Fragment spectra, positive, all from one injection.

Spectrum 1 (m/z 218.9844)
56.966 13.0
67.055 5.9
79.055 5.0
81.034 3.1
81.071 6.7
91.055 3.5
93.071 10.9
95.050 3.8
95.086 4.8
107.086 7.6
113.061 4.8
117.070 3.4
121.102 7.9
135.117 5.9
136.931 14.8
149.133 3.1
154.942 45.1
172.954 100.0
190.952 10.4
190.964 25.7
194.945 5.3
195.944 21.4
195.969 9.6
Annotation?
Likely inorganic or metal-containing ion. This scan alone may not settle the call. Observed at 1.9 min.

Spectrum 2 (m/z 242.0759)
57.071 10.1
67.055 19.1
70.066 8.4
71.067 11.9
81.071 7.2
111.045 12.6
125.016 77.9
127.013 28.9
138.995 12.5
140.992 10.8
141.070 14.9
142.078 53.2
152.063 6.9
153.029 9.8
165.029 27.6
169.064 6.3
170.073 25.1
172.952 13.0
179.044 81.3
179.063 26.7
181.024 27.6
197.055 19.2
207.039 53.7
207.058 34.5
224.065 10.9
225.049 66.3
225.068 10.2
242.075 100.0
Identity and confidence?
Mass differences fit H2O + NH3 to 207.039, CH3NO to 197.055. Fragments with one fitting formula: 141.070 C11H9+, 111.045 C6H7O2+. Formula: undetermined. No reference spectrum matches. Observed at 2.0 min.

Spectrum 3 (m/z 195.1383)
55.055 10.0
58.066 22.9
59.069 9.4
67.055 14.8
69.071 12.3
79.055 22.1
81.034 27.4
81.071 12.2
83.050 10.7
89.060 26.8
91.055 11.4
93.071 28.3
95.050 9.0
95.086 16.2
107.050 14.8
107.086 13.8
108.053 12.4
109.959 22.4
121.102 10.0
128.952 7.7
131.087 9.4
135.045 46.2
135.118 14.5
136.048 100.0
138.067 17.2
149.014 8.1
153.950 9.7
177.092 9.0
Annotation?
Composition C12H19O2+; not identified further. Observed at 2.0 min.
Assigned peaks: m/z 135.118 C10H15+ loss of C2H4O2; m/z 131.087 C10H11+ loss of C2H8O2; m/z 121.102 C9H13+ loss of C3H6O2; m/z 107.086 C8H11+ loss of C4H8O2; m/z 107.050 C7H7O+ loss of C5H12O; m/z 95.086 C7H11+; m/z 95.050 C6H7O+; m/z 93.071 C7H9+; m/z 91.055 C7H7+; m/z 83.050 C5H7O+; m/z 81.071 C6H9+; m/z 81.034 C5H5O+; m/z 79.055 C6H7+; m/z 69.071 C5H9+; m/z 67.055 C5H7+; m/z 55.055 C4H7+

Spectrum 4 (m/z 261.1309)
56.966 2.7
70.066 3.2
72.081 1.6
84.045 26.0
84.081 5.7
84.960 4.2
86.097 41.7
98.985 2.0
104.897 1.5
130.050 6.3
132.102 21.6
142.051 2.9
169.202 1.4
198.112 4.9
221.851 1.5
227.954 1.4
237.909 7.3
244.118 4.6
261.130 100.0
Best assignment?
Likely inorganic or metal-containing ion. This scan alone may not settle the call. Observed at 2.0 min.

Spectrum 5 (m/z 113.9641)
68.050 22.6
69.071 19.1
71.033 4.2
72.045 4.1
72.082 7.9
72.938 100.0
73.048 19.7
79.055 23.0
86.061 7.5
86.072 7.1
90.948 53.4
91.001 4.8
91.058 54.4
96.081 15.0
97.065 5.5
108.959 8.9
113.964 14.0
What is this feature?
Likely iron adduct ion: FeC2H4NO+. Observed at 2.0 min.

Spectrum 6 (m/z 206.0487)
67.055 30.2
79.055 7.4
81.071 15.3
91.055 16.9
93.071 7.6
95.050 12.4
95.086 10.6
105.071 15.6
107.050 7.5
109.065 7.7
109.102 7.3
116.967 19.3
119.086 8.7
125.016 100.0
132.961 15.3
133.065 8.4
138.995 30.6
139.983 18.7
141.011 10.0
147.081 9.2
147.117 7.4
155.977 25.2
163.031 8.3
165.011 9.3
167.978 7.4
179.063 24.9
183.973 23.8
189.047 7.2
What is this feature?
Likely calcium adduct ion: CaC9H12NO2+. Observed at 2.0 min.

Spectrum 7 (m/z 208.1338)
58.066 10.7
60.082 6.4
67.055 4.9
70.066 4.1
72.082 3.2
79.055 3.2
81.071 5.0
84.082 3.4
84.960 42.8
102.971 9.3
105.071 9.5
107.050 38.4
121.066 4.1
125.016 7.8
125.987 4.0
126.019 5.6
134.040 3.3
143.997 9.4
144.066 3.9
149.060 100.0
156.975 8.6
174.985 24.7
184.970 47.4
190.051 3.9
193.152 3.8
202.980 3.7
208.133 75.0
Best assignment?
Best ion formula, uncertain: C12H18NO2+. This scan alone may not settle the call. Observed at 2.0 min.
Assigned peaks: m/z 208.133 C12H18NO2+ precursor; m/z 149.060 C9H9O2+ loss of C3H9N; m/z 121.066 C8H9O+ loss of C4H9NO; m/z 107.050 C7H7O+; m/z 105.071 C8H9+; m/z 81.071 C6H9+; m/z 70.066 C4H8N+; m/z 67.055 C5H7+; m/z 60.082 C3H10N+; m/z 58.066 C3H8N+

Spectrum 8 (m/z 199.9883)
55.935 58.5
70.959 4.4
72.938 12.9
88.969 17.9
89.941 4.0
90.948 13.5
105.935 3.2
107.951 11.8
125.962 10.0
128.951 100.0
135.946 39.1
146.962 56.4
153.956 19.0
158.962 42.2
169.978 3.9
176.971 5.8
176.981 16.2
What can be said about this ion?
Likely inorganic or metal-containing ion. Observed at 2.0 min.

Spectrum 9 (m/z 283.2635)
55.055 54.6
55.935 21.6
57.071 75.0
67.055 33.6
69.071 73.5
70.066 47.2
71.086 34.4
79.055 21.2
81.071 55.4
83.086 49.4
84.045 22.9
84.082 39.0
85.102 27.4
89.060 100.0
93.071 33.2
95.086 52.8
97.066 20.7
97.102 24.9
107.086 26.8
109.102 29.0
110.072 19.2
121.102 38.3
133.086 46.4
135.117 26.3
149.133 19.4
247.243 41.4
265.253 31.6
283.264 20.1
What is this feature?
Mass differences fit 2 H2O to 247.243. Fragments with one fitting formula: 109.102 C8H13+, 97.102 C7H13+, 97.066 C6H9O+, 95.086 C7H11+, 89.060 C4H9O2+, 85.102 C6H13+, 83.086 C6H11+, 81.071 C6H9+, 79.055 C6H7+, 71.086 C5H11+, 70.066 C4H8N+, 69.071 C5H9+, 67.055 C5H7+, 57.071 C4H9+, 55.055 C4H7+. Formula: undetermined. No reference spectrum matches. Observed at 2.0 min.

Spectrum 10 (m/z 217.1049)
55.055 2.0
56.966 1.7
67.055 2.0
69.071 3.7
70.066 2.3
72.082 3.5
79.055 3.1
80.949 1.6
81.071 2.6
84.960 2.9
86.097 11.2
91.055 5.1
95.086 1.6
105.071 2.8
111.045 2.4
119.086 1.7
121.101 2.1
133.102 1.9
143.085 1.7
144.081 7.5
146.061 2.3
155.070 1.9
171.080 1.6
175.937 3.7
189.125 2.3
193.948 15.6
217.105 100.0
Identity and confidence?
Fragments with one fitting formula: 133.102 C10H13+, 119.086 C9H11+, 105.071 C8H9+, 91.055 C7H7+, 86.097 C5H12N+, 81.071 C6H9+, 79.055 C6H7+, 72.082 C4H10N+, 67.055 C5H7+, 55.055 C4H7+. Formula: undetermined. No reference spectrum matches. Observed at 2.0 min.

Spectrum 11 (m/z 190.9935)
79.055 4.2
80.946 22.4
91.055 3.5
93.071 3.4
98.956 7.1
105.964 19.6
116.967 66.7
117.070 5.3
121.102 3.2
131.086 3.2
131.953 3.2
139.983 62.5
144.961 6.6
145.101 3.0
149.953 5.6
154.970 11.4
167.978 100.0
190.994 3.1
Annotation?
Likely inorganic or metal-containing ion. Observed at 2.0 min.

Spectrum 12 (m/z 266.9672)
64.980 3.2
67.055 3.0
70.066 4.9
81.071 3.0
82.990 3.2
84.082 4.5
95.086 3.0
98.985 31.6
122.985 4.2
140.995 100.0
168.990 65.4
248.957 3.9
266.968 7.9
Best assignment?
[M+H]+ of C3H8O10P2; best candidate, uncertain: 2,3-Bisphosphoglyceric acid, O=C(O)C(COP(=O)(O)O)OP(=O)(O)O. Observed at 2.1 min.
Assigned peaks: m/z 266.968 C3H9O10P2+ precursor; m/z 168.990 C3H6O6P+ loss of H3PO4; m/z 140.995 C2H6O5P+; m/z 122.985 C2H4O4P+; m/z 98.985 H4O4P+
Candidates for C3H8O10P2 [M+H]+, with the chance of each: 2,3-Bisphosphoglyceric acid, O=C(O)C(COP(=O)(O)O)OP(=O)(O)O: 0.65; 1,3-Bisphosphoglyceric acid, O=C(OP(=O)(O)O)C(O)COP(=O)(O)O: 0.09; (1,2-dihydroxy-3-oxo-3-phosphonooxypropyl)phosphonic acid, O=C(OP(=O)(O)O)C(O)C(O)P(=O)(O)O: 0.03; other: 0.23

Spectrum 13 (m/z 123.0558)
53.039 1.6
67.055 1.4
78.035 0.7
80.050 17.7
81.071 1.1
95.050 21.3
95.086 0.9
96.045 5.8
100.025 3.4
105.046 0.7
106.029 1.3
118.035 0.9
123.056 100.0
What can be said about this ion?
Composition C6H7N2O+; not identified further. Observed at 2.1 min.

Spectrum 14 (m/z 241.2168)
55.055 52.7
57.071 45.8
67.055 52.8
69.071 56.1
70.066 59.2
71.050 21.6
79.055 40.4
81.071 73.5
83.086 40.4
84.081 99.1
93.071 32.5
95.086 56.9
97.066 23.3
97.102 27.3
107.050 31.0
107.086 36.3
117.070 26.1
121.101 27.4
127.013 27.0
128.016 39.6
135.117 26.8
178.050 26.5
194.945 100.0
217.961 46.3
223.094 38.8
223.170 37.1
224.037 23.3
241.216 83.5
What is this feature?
Fragments with one fitting formula: 97.102 C7H13+, 97.066 C6H9O+, 95.086 C7H11+, 83.086 C6H11+, 81.071 C6H9+, 71.050 C4H7O+, 69.071 C5H9+, 67.055 C5H7+, 57.071 C4H9+, 55.055 C4H7+. Formula: undetermined. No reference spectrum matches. Observed at 2.1 min.

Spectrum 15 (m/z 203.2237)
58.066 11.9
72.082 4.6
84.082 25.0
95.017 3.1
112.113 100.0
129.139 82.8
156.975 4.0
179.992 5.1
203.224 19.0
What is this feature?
Composition C10H27N4+; not identified further. Class: Organonitrogen compounds. Observed at 2.1 min.
Assigned peaks: m/z 203.224 C10H27N4+ precursor; m/z 129.139 C7H17N2+ loss of C3H10N2; m/z 84.082 C5H10N+; m/z 72.082 C4H10N+; m/z 58.066 C3H8N+

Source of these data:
Sample origin: Mus musculus
Instrument: Q Exactive Plus
Method: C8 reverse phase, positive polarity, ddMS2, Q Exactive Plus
Treatment: influenza A virus infection
Health: influenza
Extract: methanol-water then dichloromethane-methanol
Latitude and longitude as deposited: 35.19 N, 97.44 W
Material: lung tissue
Title: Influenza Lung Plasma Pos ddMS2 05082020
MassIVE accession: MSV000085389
